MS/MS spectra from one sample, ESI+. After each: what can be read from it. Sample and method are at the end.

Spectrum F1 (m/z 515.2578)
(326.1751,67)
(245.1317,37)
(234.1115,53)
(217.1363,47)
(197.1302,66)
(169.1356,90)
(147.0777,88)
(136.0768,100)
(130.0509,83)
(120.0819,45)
No confident match or formula. RT = 3.1 min

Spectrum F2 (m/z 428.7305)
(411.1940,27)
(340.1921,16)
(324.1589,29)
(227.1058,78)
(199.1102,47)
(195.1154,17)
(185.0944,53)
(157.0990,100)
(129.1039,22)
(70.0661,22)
Unknown. RT = 3.0 min

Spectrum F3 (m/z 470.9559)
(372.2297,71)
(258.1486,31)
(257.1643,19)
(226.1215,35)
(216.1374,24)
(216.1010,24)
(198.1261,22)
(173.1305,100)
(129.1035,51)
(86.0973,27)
Small ions: 86.0973 C5H12N+. Possible markers: 86.0973 (leucine or isoleucine immonium). RT = 2.9 min

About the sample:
Sample origin: Mus musculus
MS platform: impact
Method: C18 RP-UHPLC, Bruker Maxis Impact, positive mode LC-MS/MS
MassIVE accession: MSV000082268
